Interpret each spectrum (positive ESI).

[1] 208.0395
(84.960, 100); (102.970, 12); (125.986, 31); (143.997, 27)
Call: Likely calcium adduct ion: CaC7H10N3O2+. Observed at 504 s.

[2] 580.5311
(60.045, 100) C2H6NO+; (67.055, 13) C5H7+; (69.070, 11) C5H9+; (79.054, 9) C6H7+; (81.070, 19) C6H9+; (83.086, 12) C6H11+; (95.086, 20) C7H11+; (109.101, 9) C8H13+; (121.101, 10); (264.269, 45) C18H34N+; (282.280, 45) C18H36NO+; (300.290, 28) C18H38NO2+; (318.301, 10) C18H40NO3+; (562.521, 11) C36H68NO3+ (H2O lost)
Call: A weak lead: Cer 36:2;O3, C36H69NO4, [M+H]+. Observed at 478 s.

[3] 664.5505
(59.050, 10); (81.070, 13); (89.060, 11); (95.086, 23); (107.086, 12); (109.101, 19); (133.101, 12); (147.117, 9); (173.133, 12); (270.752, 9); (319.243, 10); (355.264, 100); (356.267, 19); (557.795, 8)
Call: Small ions: 173.133 C13H17+, 147.117 C11H15+, 133.101 C10H13+, 109.101 C8H13+, 107.086 C8H11+, 95.086 C7H11+, 89.060 C4H9O2+, 81.070 C6H9+, 59.050 C3H7O+. Candidate ion formulas, none certain: C40H74NO6+ (70% of fragment height). Observed at 462 s.

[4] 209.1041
(97.076, 13) C5H9N2+; (98.071, 9) C4H8N3+; (110.071, 17) C5H8N3+ (C4H5NO2 lost); (111.055, 8) C5H7N2O+ (C4H6N2O lost); (117.960, 16); (122.071, 19) C6H8N3+ (C3H5NO2 lost); (123.079, 12) C6H9N3+•; (124.087, 11) C6H10N3+ (C3H3NO2 lost); (138.103, 8) C7H12N3+ (C2HNO2 lost); (150.067, 24) C7H8N3O+ (C2H5NO lost); (163.098, 32) C8H11N4+ (CH2O2 lost); (164.082, 16) C8H10N3O+ (CH3NO lost); (165.114, 12) C8H13N4+ (CO2 lost); (168.077, 100) C7H10N3O2+ (C2H3N lost)
Call: Best ion formula, uncertain: C9H13N4O2+. A better scan would help confirm this. Observed at 482 s.

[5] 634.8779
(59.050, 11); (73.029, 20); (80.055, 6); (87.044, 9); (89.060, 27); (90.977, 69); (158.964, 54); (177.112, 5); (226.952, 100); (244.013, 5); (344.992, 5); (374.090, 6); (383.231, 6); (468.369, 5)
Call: Reads as inorganic or metal-containing ion. A better scan would help confirm this. Observed at 493 s.

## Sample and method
Species: Mus musculus
Instrument: Q Exactive
Method: C18 positive mode DDA Q Exactive
Material: feces
Data set: Maternal Infant Mouse Antibiotics
